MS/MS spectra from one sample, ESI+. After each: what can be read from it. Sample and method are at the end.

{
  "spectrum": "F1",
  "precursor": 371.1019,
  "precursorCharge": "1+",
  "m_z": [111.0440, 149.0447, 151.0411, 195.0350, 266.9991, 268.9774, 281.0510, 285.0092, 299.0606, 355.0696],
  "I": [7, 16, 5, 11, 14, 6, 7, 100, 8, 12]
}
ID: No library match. Formula: undetermined. Small ions: 111.0440 C6H7O2+. Eluted at 83.5 min.

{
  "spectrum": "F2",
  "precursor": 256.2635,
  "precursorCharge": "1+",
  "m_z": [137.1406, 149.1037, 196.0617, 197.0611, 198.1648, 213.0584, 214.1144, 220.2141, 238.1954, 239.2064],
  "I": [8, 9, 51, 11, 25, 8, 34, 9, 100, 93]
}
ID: Tentative composition C16H34NO+. Some main peaks are unassigned, so the spectrum may be mixed. Eluted at 85.8 min.

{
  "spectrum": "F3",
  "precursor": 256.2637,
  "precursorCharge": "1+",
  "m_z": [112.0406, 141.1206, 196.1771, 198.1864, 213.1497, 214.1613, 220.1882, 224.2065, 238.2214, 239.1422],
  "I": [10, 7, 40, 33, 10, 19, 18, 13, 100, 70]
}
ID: Tentative composition C16H34NO+. Some main peaks are unassigned, so the spectrum may be mixed. Eluted at 83.0 min.

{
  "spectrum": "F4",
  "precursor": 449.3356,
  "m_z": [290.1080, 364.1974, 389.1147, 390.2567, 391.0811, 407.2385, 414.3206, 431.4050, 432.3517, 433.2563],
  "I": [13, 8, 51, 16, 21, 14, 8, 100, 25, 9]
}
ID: Tentative composition C26H45N2O4+. This scan alone may not settle the call. Eluted at 84.6 min.

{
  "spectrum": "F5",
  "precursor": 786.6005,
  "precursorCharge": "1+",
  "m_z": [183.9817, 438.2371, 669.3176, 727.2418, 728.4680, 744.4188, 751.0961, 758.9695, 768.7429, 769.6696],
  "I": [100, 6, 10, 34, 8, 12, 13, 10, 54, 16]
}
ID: Tentative composition C44H85NO8P+. Eluted at 84.1 min.

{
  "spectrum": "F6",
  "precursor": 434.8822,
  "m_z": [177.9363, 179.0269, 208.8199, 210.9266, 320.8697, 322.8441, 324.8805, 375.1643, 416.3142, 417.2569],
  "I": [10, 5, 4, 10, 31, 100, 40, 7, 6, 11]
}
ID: Likely inorganic or metal-containing ion. This scan alone may not settle the call. Estimated probability 0.77. Eluted at 85.4 min.

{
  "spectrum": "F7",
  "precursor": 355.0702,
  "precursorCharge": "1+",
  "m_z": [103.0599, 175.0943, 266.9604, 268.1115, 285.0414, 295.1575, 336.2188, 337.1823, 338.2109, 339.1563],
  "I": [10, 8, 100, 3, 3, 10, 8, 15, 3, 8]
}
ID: Likely siloxane background ion. This scan alone may not settle the call. Estimated probability 0.93. Eluted at 82.6 min.

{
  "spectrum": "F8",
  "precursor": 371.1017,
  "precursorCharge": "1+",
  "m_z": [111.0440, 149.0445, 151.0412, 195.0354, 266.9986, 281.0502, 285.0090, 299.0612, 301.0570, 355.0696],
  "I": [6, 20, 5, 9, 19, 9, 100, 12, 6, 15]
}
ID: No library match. Formula: undetermined. Small ions: 149.0445 C5H9O5+, 111.0440 C6H7O2+. Eluted at 86.7 min.

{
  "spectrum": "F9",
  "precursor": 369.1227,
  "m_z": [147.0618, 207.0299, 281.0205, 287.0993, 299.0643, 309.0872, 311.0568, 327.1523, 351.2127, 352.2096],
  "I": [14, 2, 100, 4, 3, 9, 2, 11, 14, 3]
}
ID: Likely siloxane background ion. This scan alone may not settle the call. Estimated probability 0.93. Eluted at 86.4 min.

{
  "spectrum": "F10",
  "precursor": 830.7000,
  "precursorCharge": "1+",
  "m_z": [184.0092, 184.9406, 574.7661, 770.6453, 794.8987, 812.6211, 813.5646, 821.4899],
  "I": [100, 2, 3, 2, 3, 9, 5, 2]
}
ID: Tentative composition C48H97NO7P+. This scan alone may not settle the call. Some main peaks are unassigned, so the spectrum may be mixed. Eluted at 86.6 min.

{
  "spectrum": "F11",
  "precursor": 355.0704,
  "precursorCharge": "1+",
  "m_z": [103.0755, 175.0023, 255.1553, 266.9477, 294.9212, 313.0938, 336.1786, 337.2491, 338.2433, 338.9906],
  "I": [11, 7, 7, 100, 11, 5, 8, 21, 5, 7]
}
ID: Likely siloxane background ion. This scan alone may not settle the call. Estimated probability 0.93. Eluted at 83.7 min.

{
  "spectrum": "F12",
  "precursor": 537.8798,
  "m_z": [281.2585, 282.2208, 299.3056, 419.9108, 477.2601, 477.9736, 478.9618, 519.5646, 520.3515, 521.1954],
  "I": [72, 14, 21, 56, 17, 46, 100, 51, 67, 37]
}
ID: Likely inorganic or metal-containing ion. This scan alone may not settle the call. Estimated probability 0.78. Eluted at 86.0 min.

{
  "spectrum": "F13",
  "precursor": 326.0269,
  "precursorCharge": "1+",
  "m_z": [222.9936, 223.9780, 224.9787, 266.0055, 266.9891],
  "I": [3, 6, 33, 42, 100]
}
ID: Likely inorganic or metal-containing ion. This scan alone may not settle the call. Estimated probability 0.78. Eluted at 82.4 min.

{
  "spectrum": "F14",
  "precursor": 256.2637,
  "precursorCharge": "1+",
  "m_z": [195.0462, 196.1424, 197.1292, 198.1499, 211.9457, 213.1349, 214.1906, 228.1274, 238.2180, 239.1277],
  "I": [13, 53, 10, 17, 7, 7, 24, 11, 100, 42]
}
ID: Tentative composition C16H34NO+. Some main peaks are unassigned, so the spectrum may be mixed. Eluted at 86.9 min.

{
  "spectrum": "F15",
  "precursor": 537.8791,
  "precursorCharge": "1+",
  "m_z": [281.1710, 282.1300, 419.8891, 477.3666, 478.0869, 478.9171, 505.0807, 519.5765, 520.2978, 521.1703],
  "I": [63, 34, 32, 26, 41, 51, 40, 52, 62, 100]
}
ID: Likely inorganic or metal-containing ion. This scan alone may not settle the call. Estimated probability 0.78. Eluted at 84.8 min.

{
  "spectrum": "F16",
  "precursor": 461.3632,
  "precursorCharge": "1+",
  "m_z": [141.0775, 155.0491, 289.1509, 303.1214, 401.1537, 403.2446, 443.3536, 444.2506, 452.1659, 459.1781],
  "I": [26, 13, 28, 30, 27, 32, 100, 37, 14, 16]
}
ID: Tentative composition C29H49O4+. Eluted at 83.9 min.

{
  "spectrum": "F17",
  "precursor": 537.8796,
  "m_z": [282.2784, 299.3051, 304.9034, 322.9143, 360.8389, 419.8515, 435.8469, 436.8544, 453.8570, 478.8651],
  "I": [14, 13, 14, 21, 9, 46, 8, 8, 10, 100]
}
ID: Likely inorganic or metal-containing ion. Estimated probability 0.80. Eluted at 83.3 min.

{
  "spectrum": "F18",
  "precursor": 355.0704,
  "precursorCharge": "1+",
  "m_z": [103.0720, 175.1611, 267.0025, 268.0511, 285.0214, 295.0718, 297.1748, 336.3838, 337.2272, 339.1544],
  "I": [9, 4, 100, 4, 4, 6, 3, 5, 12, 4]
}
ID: Likely siloxane background ion. This scan alone may not settle the call. Estimated probability 0.93. Eluted at 85.9 min.

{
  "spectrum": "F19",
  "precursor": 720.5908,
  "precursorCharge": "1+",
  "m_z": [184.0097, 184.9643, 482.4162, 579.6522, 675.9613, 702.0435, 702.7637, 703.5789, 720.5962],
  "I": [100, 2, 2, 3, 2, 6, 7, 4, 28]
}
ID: Tentative composition C40H83NO7P+. This scan alone may not settle the call. Some main peaks are unassigned, so the spectrum may be mixed. Eluted at 84.2 min.

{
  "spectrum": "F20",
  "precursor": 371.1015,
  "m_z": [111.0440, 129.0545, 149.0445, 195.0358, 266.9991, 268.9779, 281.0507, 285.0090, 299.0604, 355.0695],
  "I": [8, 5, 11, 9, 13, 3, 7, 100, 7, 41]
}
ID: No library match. Formula: undetermined. Small ions: 129.0545 C6H9O3+, 111.0440 C6H7O2+. Eluted at 82.4 min.

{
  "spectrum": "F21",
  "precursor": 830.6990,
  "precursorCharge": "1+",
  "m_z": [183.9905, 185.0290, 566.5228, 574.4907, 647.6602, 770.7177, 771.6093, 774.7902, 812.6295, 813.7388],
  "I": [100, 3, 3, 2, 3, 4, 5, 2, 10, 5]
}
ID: Tentative composition C48H97NO7P+. This scan alone may not settle the call. Eluted at 85.5 min.

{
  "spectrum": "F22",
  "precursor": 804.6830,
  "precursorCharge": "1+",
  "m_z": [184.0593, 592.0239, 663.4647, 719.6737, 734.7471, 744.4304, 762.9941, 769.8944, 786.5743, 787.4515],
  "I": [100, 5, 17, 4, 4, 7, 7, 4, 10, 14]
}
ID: Tentative composition C46H95NO7P+. This scan alone may not settle the call. Eluted at 83.3 min.

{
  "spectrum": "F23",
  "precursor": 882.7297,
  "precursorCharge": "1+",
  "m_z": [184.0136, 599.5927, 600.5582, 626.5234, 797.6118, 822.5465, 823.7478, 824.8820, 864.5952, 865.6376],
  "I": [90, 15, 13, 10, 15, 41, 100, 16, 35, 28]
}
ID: Tentative composition C52H101NO7P+. Another ion of the same compound would help confirm this. Eluted at 83.8 min.

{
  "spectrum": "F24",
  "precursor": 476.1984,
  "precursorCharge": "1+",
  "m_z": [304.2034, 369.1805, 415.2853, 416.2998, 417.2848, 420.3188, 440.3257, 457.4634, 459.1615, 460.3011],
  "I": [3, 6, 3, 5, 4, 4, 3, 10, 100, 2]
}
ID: Likely siloxane background ion. This scan alone may not settle the call. Estimated probability 0.93. Eluted at 84.1 min.

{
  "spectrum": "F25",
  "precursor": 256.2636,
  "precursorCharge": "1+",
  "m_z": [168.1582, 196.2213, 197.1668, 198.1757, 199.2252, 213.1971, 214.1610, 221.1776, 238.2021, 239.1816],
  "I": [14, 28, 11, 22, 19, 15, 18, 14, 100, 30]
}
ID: Tentative composition C16H34NO+. Some main peaks are unassigned, so the spectrum may be mixed. Eluted at 84.1 min.

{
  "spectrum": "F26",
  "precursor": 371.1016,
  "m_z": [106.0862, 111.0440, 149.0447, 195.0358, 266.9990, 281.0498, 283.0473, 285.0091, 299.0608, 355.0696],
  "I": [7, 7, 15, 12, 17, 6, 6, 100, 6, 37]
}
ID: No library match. Formula: undetermined. Small ions: 111.0440 C6H7O2+, 106.0862 C4H12NO2+. Eluted at 85.7 min.

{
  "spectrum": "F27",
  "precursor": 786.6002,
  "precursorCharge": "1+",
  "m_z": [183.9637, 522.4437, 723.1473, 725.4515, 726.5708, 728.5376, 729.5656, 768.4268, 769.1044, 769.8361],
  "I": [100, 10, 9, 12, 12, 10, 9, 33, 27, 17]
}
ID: Tentative composition C44H85NO8P+. Estimated probability 0.64. Eluted at 83.1 min.
Fragment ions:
  m/z 183.9637 C2H3NO7P+

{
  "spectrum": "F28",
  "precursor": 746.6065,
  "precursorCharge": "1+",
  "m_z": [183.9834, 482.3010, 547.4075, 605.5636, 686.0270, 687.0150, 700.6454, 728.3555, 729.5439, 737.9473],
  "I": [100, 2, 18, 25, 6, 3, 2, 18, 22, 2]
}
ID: Tentative composition C42H85NO7P+. This scan alone may not settle the call. Some main peaks are unassigned, so the spectrum may be mixed. Eluted at 82.6 min.

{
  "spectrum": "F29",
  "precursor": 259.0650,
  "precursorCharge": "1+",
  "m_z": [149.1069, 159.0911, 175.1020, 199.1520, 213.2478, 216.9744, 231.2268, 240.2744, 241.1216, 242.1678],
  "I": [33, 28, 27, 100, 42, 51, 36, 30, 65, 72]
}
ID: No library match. Formula: undetermined. Small ions: 159.0911 C10H11N2+. Eluted at 85.6 min.

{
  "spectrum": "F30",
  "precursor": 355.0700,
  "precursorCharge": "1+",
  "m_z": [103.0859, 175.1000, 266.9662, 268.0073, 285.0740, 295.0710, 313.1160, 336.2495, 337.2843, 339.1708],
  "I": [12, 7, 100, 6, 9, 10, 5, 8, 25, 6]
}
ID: Likely siloxane background ion. This scan alone may not settle the call. Estimated probability 0.93. Eluted at 84.8 min.

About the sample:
Organism: Homo sapiens
Mass spectrometer: LTQ Orbitrap Velos
Preparation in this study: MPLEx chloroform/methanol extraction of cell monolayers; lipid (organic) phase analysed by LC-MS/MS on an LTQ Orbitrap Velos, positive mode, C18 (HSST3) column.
Treatment: mock infection
Time: 0 h
Material: cultured lung cells, lipid extract
Method: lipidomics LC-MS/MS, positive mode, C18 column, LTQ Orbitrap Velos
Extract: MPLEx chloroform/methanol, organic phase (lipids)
Strain: Calu-3
Project: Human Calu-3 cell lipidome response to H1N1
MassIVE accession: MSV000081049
